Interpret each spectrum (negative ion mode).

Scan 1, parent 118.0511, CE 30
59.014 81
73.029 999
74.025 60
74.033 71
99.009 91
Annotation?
Likely formula C4H9NO3 ([M-H]-, ion C4H8NO3-). The spectrum may be mixed. It comes off at 212 s.
Assigned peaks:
- 59.014 C2H3O2-
- 73.029 C3H5O2-
- 74.025 C2H4NO2-
Possible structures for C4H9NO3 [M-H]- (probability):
- 3-amino-3-hydroxy-2-methylpropanoic acid, CC(C(=O)O)C(N)O: 0.09
- threonine, CC(O)C(N)C(=O)O: 0.05
- none of these: 0.86

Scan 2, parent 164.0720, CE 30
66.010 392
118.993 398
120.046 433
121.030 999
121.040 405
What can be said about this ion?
Likely formula C9H11NO2 ([M-H]-, ion C9H10NO2-). The spectrum may be mixed. It comes off at 212 s.
Assigned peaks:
- 120.046 C7H6NO-
- 121.030 C7H5O2-
Possible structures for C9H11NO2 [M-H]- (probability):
- N-(2-Hydroxyethyl)benzamide, O=C(NCCO)c1ccccc1: 0.13
- 2-aminoethyl benzoate, NCCOC(=O)c1ccccc1: 0.08
- none of these: 0.79

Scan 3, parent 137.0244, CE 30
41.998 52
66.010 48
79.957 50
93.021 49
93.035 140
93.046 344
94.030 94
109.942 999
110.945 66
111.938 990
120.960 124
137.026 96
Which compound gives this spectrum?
Likely formula C7H6O3 ([M-H]-, ion C7H5O3-). The spectrum may be mixed. It comes off at 213 s.

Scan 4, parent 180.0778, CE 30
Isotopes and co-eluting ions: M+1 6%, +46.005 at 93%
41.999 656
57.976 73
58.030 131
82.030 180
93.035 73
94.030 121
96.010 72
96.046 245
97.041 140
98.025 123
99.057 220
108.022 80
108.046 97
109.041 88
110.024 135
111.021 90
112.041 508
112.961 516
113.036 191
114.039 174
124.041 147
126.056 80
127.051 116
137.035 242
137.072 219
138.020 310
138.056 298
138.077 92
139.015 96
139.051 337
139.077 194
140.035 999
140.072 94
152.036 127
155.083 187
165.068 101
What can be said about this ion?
Likely formula C8H11N3O2 ([M-H]-, ion C8H10N3O2-). Class: Carboxylic acids and derivatives. This scan alone may not settle the call. It comes off at 213 s.
Assigned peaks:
- 41.999 CNO-
- 58.030 C2H4NO-
- 82.030 C4H4NO-
- 93.035 C6H5O-
- 94.030 C5H4NO-
- 96.010 C4H2NO2-
- 96.046 C5H6NO-
- 97.041 C4H5N2O-
- 98.025 C4H4NO2-
- 99.057 C4H7N2O-
- 108.046 C6H6NO-
- 109.041 C5H5N2O-
- 110.024 C5H4NO2-
- 111.021 C4H3N2O2-
- 112.041 C5H6NO2-
- 113.036 C4H5N2O2-
- 124.041 C6H6NO2-
- 126.056 C6H8NO2-
- 127.051 C5H7N2O2-
- 137.035 C6H5N2O2-
- 137.072 C7H9N2O-
- 138.056 C7H8NO2-
- 139.051 C6H7N2O2-
- 140.072 C7H10NO2-
Possible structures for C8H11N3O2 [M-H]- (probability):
- caricotamide, NC(=O)CN1C=CCC(C(N)=O)=C1: 0.18
- N-[(2S)-1-amino-1-oxopropan-2-yl]-1H-pyrrole-2-carboxamide, CC(NC(=O)c1ccc[nH]1)C(N)=O: 0.08
- CN(CC(N)=O)C(=O)C1(C#N)CC1: 0.08
- C#CCN1CC(C(N)=O)N(C)C1=O (in silico): 0.03
- none of these: 0.63

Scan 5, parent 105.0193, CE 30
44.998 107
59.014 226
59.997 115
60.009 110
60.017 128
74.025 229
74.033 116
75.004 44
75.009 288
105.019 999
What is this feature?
Composition C3H5O4-; not identified further. This scan alone may not settle the call. It comes off at 214 s.

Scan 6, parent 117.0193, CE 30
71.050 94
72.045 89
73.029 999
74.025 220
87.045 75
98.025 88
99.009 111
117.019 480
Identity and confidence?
Composition C4H5O4-; not identified further. This scan alone may not settle the call. The spectrum may be mixed. It comes off at 215 s.
Assigned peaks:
- 73.029 C3H5O2-
- 99.009 C4H3O3-
- 117.019 C4H5O4- precursor

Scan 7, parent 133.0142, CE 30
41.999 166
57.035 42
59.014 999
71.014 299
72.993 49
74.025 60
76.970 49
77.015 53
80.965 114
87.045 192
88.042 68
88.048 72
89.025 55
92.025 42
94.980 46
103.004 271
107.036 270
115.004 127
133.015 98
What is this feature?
Composition C4H5O5-; not identified further. This scan alone may not settle the call. The spectrum may be mixed. It comes off at 216 s.
Assigned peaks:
- 59.014 C2H3O2-
- 71.014 C3H3O2-
- 72.993 C2HO3-
- 89.025 C3H5O3-
- 103.004 C3H3O4-
- 115.004 C4H3O4-
- 133.015 C4H5O5- precursor

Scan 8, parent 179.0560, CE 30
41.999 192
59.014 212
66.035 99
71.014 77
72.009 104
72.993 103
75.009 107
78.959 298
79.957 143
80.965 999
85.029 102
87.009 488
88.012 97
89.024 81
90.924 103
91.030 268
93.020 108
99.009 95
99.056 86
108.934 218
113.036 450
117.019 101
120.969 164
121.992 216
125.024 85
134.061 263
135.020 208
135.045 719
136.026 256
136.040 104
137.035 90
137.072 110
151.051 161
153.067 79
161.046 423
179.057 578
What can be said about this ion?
Best ion formula, uncertain: C6H11O6-. Much of the strong signal is not assigned to this ion. The spectrum may be mixed. It comes off at 216 s.

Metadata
MS platform: Thermo Orbitrap Exploris 120
Run details: run type: pooled QC; chromatography: HILIC; ACQUITY UPLC BEH Amide (150 x 2.1 mm, 1.7 μm); material: Tumor cells
Study: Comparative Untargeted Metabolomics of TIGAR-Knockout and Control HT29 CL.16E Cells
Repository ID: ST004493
